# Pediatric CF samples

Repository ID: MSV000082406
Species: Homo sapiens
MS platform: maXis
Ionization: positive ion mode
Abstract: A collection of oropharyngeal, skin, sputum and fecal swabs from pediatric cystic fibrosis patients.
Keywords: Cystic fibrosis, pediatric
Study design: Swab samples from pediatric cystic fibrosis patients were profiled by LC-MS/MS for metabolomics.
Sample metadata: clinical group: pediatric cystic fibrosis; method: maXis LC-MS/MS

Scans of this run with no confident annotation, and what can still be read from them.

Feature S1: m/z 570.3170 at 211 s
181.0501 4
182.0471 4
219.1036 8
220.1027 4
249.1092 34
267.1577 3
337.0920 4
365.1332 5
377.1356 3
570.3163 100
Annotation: No annotation.

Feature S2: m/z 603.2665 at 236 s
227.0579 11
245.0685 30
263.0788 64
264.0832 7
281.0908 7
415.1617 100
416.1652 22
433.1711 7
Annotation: Ranked ion formulas (unconfirmed): C32H40N2NaO8+ 0.15.

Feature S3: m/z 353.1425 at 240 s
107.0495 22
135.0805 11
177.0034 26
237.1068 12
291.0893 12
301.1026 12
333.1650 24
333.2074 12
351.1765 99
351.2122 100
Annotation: Low-mass fragments fit 135.0805 C9H11O+, 107.0495 C7H7O+.

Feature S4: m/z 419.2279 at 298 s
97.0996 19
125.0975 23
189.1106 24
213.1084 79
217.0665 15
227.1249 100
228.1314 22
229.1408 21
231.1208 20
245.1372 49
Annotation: Tentative composition C20H35O9+. This scan alone may not settle the call. Much of the strong signal is not assigned to this ion.

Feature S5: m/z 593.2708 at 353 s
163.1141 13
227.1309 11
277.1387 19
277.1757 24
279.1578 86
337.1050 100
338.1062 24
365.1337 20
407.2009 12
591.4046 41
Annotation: No confident match or formula.

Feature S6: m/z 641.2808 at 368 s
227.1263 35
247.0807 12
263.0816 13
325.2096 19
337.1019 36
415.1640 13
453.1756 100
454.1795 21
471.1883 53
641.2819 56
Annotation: Unknown.

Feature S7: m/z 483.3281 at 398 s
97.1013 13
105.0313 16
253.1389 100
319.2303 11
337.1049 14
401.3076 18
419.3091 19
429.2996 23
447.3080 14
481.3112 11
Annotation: Losses from the precursor: 2 H2O to 447.3080. Low-mass fragments fit 97.1013 C7H13+.

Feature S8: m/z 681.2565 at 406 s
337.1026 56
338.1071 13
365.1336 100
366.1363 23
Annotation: Ranked ion formulas (unconfirmed): C23H46N4O17P+ 0.20.

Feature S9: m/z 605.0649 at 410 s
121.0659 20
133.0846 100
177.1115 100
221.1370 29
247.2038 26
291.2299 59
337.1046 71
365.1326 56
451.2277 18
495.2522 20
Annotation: Unassigned.

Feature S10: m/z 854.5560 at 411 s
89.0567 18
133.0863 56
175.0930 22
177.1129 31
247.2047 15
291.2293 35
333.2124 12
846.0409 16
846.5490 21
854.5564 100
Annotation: Low-mass fragments fit 133.0863 C6H13O3+. Commonly read as 133.0863 (polyethylene glycol unit), though other structures fit.

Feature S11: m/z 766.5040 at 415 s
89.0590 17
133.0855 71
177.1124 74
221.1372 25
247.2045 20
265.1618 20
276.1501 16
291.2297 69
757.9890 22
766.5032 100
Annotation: Low-mass fragments fit 133.0855 C6H13O3+, 89.0590 C4H9O2+. Commonly read as 133.0855 (polyethylene glycol unit), 89.0590 (polyethylene glycol unit), though other structures fit.

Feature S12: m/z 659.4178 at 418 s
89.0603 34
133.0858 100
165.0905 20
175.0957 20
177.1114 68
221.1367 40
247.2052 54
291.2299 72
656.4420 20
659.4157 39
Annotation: Low-mass fragments fit 133.0858 C6H13O3+, 89.0603 C4H9O2+. Commonly read as 133.0858 (polyethylene glycol unit), 89.0603 (polyethylene glycol unit), though other structures fit.

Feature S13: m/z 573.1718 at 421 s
89.0608 2
149.0597 2 C9H9O2+
233.0778 7 C11H14NaO4+
247.2047 2
261.1085 3 C13H18NaO4+
337.1028 4 C18H18NaO5+
365.1335 19 C20H22NaO5+
366.1428 2 C20H23NaO5+•
381.0933 4 C19H18NaO7+
573.1710 100 C30H30NaO10+ precursor
Annotation: C30H30NaO10+; most likely C30H30O10 as [M+Na]+. No structure assigned.
Chance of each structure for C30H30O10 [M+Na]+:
  O=C(OCCOCCOC(=O)c1ccccc1C(=O)OCCOCCOC(=O)c1ccccc1)c1ccccc1 (in silico) 0.21
  something else 0.79

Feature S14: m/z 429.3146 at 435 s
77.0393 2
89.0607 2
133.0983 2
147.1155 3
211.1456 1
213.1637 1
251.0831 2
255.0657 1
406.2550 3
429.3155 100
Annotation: Unknown.

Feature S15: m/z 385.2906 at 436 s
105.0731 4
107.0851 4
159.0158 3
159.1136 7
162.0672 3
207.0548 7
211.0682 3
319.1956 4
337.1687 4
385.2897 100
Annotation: Low-mass fragments fit 107.0851 C8H11+.

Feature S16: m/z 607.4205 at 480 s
105.0343 15
245.1494 17
311.2510 24
365.1361 16
395.3650 100 C29H47+
409.3455 23 C29H45O+
411.3593 16 C29H47O+
427.3564 37 C29H47O2+
429.3631 15
445.3685 13 C29H49O3+
Annotation: Tentative composition C35H59O8+. This scan alone may not settle the call.

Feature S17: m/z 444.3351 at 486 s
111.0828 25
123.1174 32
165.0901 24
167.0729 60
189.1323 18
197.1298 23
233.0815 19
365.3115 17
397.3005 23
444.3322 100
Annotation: Unknown.

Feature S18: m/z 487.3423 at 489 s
93.0706 11 C7H9+
135.1171 14 C10H15+
137.1332 9
179.1796 9 C13H23+
285.1809 11
423.3228 57 C29H43O2+
439.3239 15
469.3313 100 C30H45O4+
470.3300 35
485.3284 20
Annotation: Tentative composition C30H47O5+.

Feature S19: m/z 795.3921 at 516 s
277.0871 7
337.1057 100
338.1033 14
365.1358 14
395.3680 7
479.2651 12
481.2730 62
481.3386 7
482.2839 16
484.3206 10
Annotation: Unassigned.

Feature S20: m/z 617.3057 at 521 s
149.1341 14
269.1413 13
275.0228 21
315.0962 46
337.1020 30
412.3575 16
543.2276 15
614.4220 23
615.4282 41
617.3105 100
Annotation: No confident match or formula.

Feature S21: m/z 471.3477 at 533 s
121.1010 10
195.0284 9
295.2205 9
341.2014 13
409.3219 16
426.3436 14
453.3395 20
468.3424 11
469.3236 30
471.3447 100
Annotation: Low-mass fragments fit 121.1010 C9H13+.

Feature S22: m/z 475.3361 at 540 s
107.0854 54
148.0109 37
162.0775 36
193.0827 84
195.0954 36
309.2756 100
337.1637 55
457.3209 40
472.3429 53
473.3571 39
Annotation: Low-mass fragments fit 107.0854 C8H11+.

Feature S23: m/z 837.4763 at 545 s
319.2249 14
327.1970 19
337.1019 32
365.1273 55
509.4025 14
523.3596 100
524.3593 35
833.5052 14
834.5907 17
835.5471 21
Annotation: Unknown.

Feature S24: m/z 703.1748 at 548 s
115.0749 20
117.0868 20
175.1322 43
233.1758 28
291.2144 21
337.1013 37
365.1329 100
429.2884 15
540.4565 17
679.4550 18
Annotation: Ranked ion formulas (unconfirmed): C32H37BrFN4O8+ 0.88; C35H31N2O14+ 0.10. Top candidate: [M+H]+ of C32H36BrFN4O8. Assuming C32H37BrFN4O8+: fragments: 429.2884 C29H37N2O+, 175.1322 C9H19O3+, 115.0749 C6H11O2+.

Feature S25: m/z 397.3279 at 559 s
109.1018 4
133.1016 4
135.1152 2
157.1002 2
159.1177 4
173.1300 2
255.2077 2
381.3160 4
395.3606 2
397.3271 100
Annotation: Low-mass fragments fit 157.1002 C12H13+, 133.1016 C10H13+.

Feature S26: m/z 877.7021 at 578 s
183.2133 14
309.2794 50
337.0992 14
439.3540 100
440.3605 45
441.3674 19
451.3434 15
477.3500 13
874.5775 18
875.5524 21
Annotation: Tentative composition C60H93O4+. Another ion of the same compound would help confirm this.

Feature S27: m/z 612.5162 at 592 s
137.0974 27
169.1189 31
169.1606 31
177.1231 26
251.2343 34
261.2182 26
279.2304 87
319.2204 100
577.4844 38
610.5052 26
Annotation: Tentative composition C36H70NO6+. Another ion of the same compound would help confirm this. Much of the strong signal is not assigned to this ion.

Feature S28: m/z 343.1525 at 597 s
105.0337 100 C7H5O+
106.0363 11
162.8457 5
163.0790 21
273.2224 7
341.2883 7
Annotation: Tentative composition C20H23O5+. Another ion of the same compound would help confirm this.

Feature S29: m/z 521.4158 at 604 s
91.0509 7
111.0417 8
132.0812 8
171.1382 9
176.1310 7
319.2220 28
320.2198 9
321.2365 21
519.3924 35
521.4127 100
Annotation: Low-mass fragments fit 171.1382 C10H19O2+, 132.0812 C9H10N+.

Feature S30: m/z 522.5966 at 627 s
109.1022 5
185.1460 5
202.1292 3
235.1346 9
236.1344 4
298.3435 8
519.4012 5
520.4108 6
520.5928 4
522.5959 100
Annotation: Tentative composition C36H76N+.
